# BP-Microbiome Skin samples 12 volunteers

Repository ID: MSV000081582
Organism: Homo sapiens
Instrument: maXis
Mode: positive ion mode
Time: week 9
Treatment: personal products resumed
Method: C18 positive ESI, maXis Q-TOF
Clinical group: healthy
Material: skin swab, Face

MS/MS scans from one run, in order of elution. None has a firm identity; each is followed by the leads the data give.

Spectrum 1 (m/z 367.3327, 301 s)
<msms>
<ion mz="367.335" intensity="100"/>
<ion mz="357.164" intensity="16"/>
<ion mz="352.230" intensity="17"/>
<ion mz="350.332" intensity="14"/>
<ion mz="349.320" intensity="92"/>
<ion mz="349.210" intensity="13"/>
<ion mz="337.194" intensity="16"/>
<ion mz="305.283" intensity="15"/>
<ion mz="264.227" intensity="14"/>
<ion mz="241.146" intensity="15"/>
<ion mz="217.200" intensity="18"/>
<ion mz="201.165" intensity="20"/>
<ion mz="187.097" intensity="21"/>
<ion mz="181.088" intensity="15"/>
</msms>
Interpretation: Best ion formula, uncertain: C22H43N2O2+. A better scan would help confirm this.

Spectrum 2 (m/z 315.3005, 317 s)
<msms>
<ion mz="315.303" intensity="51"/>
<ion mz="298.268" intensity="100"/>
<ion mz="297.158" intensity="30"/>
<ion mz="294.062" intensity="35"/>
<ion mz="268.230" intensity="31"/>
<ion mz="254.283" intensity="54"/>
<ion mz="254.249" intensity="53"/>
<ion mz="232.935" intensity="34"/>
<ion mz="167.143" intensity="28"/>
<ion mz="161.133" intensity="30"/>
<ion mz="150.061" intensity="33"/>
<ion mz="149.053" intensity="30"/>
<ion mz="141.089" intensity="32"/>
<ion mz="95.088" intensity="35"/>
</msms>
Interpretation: Formula: undetermined. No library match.

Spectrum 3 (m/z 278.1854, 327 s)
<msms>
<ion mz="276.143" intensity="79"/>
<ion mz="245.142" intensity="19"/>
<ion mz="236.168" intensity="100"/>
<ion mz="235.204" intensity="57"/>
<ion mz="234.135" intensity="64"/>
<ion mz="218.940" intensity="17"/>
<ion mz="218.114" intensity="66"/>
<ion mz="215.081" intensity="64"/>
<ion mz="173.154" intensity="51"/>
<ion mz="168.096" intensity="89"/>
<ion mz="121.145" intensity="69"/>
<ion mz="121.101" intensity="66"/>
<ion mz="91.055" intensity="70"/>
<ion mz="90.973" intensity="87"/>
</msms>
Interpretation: Low-mass fragments fit 121.101 C9H13+, 91.055 C7H7+. Formula: undetermined. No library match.

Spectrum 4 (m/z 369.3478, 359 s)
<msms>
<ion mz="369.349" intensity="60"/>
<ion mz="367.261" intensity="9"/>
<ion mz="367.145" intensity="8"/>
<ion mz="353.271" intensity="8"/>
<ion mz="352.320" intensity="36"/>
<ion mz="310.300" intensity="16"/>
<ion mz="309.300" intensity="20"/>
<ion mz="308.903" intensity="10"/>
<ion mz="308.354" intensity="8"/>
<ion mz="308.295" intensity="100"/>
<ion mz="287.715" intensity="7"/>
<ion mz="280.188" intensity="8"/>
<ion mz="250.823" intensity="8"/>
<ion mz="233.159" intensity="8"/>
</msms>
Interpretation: Best ion formula, uncertain: C22H45N2O2+.
Annotated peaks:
  308.295 C20H38NO+ (C2H7NO lost)
  352.320 C22H42NO2+ (NH3 lost)
  369.349 C22H45N2O2+ (precursor)
Structure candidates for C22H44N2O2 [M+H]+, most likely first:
  0.29 N-[2-(2-hydroxyethylamino)ethyl]octadec-9-enamide, CCCCCCCCC=CCCCCCCCC(=O)NCCNCCO
  0.71 none of these

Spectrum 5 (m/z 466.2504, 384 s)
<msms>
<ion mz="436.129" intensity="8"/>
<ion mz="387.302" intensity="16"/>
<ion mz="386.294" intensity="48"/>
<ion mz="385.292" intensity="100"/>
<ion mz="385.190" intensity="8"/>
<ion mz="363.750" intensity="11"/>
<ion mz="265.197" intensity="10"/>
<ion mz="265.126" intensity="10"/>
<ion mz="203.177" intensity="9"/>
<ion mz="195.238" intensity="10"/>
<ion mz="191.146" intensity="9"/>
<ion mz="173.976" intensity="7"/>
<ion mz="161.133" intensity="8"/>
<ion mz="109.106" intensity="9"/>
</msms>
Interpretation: Low-mass fragments fit 161.133 C12H17+. Formula: undetermined. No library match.

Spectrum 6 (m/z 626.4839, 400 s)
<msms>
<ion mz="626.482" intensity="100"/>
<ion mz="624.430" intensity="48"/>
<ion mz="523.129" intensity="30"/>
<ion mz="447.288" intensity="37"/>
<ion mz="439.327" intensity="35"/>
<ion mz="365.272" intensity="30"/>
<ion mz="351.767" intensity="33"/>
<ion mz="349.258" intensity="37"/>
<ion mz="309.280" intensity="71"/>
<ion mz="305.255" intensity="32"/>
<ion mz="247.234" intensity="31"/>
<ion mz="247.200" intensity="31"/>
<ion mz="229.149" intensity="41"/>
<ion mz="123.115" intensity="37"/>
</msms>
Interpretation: Best ion formula, uncertain: C32H68NO10+. Another ion of the same compound would help confirm this.

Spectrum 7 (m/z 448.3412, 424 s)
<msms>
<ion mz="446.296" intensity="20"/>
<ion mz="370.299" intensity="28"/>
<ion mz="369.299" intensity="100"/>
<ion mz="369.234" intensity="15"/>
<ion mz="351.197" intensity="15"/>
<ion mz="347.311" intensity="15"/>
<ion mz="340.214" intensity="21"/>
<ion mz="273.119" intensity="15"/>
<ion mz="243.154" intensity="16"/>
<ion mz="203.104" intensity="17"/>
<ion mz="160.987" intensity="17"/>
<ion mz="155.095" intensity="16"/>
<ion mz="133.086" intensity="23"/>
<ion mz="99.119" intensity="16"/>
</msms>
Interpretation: Best ion formula, uncertain: C27H46NO4+. Much of the strong signal is not assigned to this ion.

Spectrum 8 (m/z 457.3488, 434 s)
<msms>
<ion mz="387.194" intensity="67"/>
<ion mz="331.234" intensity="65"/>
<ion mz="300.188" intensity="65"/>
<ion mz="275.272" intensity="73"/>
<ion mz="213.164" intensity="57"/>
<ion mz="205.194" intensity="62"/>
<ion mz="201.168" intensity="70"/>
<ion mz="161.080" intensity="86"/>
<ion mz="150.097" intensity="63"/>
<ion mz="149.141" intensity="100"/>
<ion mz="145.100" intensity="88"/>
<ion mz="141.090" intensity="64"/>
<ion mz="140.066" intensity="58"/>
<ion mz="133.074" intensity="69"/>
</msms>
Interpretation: Formula: undetermined. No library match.

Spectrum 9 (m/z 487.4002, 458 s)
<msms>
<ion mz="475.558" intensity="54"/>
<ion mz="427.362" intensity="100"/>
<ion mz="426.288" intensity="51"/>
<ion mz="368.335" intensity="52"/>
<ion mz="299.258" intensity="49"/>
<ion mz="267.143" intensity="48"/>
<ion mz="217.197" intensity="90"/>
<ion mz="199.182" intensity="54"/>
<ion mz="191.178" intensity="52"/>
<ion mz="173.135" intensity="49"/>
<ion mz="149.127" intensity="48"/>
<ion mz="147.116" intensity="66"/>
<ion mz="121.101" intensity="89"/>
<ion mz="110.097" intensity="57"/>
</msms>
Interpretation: Low-mass fragments fit 149.127 C6H17N2O2+, 121.101 C9H13+, 110.097 C7H12N+. Formula: undetermined. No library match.

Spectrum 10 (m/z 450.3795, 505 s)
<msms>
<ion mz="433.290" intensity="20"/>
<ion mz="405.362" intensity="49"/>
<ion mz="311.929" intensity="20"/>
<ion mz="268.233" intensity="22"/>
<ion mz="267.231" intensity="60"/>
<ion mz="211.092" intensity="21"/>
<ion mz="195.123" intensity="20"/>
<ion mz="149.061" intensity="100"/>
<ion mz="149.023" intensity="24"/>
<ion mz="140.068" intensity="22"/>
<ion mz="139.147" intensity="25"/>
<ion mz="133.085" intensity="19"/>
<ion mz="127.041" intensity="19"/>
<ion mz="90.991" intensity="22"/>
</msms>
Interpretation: Low-mass fragments fit 139.147 C10H19+. Formula: undetermined. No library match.
